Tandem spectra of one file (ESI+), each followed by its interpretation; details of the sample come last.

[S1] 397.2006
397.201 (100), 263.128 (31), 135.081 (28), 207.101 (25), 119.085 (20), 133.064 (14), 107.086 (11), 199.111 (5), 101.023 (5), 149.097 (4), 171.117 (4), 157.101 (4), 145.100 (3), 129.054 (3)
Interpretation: Ion formula probably C24H29O5+. (p = 0.58). Retention time: 1.1 min.
Peak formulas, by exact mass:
397.201 = C24H29O5+ (precursor)
263.128 = C15H19O4+
207.101 = C12H15O3+
199.111 = C14H15O+
171.117 = C13H15+
157.101 = C12H13+
149.097 = C10H13O+
135.081 = C9H11O+
133.064 = C9H9O+
129.054 = C6H9O3+
119.085 = C9H11+
107.086 = C8H11+
101.023 = C4H5O3+
Chance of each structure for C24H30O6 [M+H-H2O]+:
0.10 Dimethyldibenzylidene sorbitol, Cc1ccc(C2OC3COC(c4ccc(C)c(C)c4)OC3C(C(O)CO)O2)cc1C
0.03 Cc1cc(C)cc(C2OC3COC(c4cc(C)cc(C)c4)OC3C(C(O)CO)O2)c1
0.87 none of these

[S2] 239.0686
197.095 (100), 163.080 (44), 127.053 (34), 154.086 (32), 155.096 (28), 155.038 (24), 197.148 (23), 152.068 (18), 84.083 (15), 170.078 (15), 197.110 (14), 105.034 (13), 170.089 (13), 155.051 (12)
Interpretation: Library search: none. No confident formula. Retention time: 1.1 min.

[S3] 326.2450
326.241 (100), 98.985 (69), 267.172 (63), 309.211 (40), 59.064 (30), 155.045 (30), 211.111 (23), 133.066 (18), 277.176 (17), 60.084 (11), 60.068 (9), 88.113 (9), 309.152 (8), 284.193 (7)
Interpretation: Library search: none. No confident formula. Precursor loses C3H9N to 267.172. Fragments with one fitting formula: 88.113 C5H14N+. Retention time: 1.1 min.

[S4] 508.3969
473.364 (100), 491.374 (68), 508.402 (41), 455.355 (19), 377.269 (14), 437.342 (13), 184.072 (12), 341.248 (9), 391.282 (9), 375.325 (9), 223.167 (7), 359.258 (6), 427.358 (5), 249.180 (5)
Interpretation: Likely formula C30H50O5 ([M+NH4]+, ion C30H54NO5+). A better scan would help confirm this. (p = 0.89). Retention time: 1.3 min.
Peak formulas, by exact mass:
508.402 = C30H54NO5+ (precursor)
491.374 = C30H51O5+
473.364 = C30H49O4+
455.355 = C30H47O3+
437.342 = C30H45O2+
427.358 = C29H47O2+
377.269 = C23H37O4+
375.325 = C25H43O2+

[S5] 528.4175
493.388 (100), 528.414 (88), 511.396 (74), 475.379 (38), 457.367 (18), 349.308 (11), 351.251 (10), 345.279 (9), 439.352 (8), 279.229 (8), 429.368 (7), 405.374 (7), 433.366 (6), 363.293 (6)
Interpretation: Ion formula probably C32H54N3O3+. A better scan would help confirm this. Retention time: 1.2 min.

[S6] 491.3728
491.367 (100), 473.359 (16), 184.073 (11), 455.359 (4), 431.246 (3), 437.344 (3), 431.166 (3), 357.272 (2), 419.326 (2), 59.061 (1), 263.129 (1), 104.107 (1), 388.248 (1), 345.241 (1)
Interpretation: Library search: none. No confident formula. Fragments with one fitting formula: 104.107 C5H14NO+, 59.061 C2H7N2+. Retention time: 1.1 min.

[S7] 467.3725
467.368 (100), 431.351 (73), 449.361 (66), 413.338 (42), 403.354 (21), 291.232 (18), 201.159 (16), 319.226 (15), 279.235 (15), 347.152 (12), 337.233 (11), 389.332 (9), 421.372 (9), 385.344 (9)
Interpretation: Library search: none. No confident formula. Precursor loses H2O to 449.361, 2 H2O to 431.351. Retention time: 1.1 min.

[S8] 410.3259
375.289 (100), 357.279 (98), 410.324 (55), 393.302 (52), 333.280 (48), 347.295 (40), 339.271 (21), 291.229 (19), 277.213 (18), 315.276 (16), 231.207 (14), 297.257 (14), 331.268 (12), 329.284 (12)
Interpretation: Ion formula probably C24H44NO4+. (p = 0.54). Retention time: 1.2 min.
Peak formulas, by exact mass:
410.324 = C24H44NO4+ (precursor)
393.302 = C24H41O4+
375.289 = C24H39O3+
357.279 = C24H37O2+
347.295 = C23H39O2+
333.280 = C22H37O2+
329.284 = C23H37O+
297.257 = C22H33+

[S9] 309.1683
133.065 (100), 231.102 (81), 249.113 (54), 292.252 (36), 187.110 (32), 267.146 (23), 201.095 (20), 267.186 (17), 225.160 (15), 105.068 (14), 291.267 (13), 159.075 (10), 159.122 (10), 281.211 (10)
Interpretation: Ion formula probably C17H25O5+. A better scan would help confirm this. (p = 0.70). Retention time: 1.2 min.
Peak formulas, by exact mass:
249.113 = C14H17O4+
231.102 = C14H15O3+
133.065 = C9H9O+

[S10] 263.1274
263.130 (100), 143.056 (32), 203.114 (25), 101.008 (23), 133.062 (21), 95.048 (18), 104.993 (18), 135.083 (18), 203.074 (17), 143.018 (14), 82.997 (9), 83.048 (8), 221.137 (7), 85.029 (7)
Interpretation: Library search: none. No confident formula. Fragments with one fitting formula: 85.029 C4H5O2+. Retention time: 1.1 min.

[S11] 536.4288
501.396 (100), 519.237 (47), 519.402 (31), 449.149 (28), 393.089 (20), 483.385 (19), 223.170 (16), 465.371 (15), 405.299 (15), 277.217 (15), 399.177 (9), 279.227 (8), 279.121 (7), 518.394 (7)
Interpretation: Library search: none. No confident formula. Precursor loses NH3 to 519.402. Retention time: 1.1 min.

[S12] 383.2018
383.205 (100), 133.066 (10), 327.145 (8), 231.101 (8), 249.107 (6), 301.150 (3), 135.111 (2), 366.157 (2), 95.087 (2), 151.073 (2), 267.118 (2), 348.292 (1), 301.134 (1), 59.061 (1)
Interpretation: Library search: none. No confident formula. Fragments with one fitting formula: 59.061 C2H7N2+. Retention time: 1.2 min.

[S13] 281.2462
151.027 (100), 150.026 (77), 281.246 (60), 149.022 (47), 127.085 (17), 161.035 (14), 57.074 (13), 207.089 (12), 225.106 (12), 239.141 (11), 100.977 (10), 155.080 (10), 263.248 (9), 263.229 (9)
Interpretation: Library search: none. No confident formula. Retention time: 1.1 min.

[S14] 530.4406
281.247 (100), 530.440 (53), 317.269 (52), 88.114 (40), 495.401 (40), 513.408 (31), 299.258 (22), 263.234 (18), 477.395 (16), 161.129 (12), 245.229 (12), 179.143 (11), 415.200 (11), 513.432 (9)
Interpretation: Ion formula probably C30H60NO6+. A better scan would help confirm this. (p = 0.65). Retention time: 1.2 min.
Peak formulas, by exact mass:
530.440 = C30H60NO6+ (precursor)
477.395 = C30H53O4+
317.269 = C18H37O4+
299.258 = C18H35O3+
281.247 = C18H33O2+
179.143 = C12H19O+

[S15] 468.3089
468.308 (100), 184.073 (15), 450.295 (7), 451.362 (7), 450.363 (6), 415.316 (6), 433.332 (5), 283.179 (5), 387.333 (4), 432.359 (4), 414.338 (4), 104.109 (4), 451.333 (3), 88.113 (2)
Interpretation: Composition C22H47NO7P+; not identified further. Retention time: 1.1 min.

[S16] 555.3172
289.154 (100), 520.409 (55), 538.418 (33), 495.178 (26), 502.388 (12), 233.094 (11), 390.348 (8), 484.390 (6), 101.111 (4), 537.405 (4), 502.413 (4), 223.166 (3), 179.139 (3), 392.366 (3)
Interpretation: Ion formula probably C24H54NaO8P2+. Another ion of the same compound would help confirm this. Retention time: 1.2 min.

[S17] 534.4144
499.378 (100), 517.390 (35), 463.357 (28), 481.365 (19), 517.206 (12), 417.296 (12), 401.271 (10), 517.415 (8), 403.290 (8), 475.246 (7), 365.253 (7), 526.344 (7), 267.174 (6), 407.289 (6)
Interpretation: Ion formula probably C32H56NO5+. (p = 0.89). Retention time: 1.2 min.
Peak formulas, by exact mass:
517.390 = C32H53O5+
499.378 = C32H51O4+
481.365 = C32H49O3+
463.357 = C32H47O2+
267.174 = C19H23O+

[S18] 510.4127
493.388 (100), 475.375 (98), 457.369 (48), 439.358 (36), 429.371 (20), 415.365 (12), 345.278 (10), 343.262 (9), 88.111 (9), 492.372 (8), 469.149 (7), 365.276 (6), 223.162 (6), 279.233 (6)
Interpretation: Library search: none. No confident formula. Precursor loses NH3 to 493.388, H2O + NH3 to 475.375. Fragments with one fitting formula: 88.111 C5H14N+. Retention time: 1.2 min.

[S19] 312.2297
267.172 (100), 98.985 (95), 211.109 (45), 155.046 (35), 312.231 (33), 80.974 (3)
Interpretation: Likely formula C14H31O4P ([M+NH4]+, ion C14H35NO4P+). Class: Organic phosphoric acids and derivatives. (p = 0.71). Retention time: 1.1 min.
Peak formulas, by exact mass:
312.231 = C14H35NO4P+ (precursor)
267.172 = C12H28O4P+
211.109 = C8H20O4P+
155.046 = C4H12O4P+
98.985 = H4O4P+
Chance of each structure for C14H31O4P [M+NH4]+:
0.11 dibutyl hexyl phosphate, CCCCCCOP(=O)(OCCCC)OCCCC
0.04 butyl ethyl octyl phosphate, CCCCCCCCOP(=O)(OCC)OCCCC
0.85 none of these

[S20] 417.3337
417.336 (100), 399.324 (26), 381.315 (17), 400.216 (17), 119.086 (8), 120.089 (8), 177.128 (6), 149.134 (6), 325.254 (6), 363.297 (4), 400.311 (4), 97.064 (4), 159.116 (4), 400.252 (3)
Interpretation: Composition C27H45O3+; not identified further. A better scan would help confirm this. Retention time: 1.2 min.

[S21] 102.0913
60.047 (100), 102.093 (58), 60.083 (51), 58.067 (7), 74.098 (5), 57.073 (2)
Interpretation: Ion formula probably C5H12NO+. Retention time: 1.0 min.

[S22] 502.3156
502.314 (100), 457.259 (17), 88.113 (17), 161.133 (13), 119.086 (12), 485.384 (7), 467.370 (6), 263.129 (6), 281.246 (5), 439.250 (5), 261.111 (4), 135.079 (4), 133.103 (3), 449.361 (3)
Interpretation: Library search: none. No confident formula. Precursor loses C2H7N to 457.259. Fragments with one fitting formula: 161.133 C12H17+, 119.086 C9H11+, 88.113 C5H14N+. Retention time: 1.0 min.

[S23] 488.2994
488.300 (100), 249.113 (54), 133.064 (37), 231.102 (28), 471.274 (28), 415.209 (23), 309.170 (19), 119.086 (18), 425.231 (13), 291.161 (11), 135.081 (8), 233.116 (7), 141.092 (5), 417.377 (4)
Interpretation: Ion formula probably C28H42NO6+. (p = 0.89). Retention time: 1.2 min.
Peak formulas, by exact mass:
488.300 = C28H42NO6+ (precursor)
471.274 = C28H39O6+
425.231 = C26H33O5+
415.209 = C24H31O6+
309.170 = C17H25O5+
291.161 = C17H23O4+
249.113 = C14H17O4+
233.116 = C14H17O3+
231.102 = C14H15O3+
135.081 = C9H11O+
133.064 = C9H9O+
119.086 = C9H11+

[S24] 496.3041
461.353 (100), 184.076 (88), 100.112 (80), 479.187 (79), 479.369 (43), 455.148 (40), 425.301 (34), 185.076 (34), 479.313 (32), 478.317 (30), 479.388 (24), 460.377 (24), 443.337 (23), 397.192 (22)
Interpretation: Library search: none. No confident formula. Fragments with one fitting formula: 100.112 C6H14N+. Retention time: 1.2 min.

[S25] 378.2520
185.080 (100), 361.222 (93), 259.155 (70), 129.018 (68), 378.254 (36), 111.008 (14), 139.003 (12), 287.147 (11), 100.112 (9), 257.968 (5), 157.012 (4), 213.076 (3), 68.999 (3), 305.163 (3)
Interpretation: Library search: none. No confident formula. Fragments with one fitting formula: 111.008 C5H3O3+, 100.112 C6H14N+. Retention time: 1.1 min.

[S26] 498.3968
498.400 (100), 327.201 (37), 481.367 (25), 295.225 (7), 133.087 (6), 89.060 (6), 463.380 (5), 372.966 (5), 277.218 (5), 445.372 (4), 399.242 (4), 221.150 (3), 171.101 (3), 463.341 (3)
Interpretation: Ion formula probably C25H56NO8+. A better scan would help confirm this. Retention time: 1.3 min.

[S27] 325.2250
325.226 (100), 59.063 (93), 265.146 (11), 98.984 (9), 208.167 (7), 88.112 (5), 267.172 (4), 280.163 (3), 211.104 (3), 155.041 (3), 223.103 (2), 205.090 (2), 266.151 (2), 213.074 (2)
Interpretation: Composition C14H34N2O4P+; not identified further. Another ion of the same compound would help confirm this. Retention time: 1.1 min.

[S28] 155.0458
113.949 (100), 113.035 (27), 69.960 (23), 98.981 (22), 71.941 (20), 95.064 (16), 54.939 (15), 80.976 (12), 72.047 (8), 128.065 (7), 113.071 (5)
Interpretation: Likely inorganic or metal-containing ion. (p = 0.80). Retention time: 1.0 min.

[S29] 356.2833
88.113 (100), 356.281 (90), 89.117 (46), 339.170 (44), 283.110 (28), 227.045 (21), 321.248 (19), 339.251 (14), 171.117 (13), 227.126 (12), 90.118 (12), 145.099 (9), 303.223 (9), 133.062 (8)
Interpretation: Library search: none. No confident formula. Precursor loses H2O + NH3 to 321.248. Retention time: 1.1 min.

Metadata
Organism: Homo sapiens
Method: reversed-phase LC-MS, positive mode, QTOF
Material: plasma
Clinical group: scleroderma with PAH
Treatment: rest
Dataset: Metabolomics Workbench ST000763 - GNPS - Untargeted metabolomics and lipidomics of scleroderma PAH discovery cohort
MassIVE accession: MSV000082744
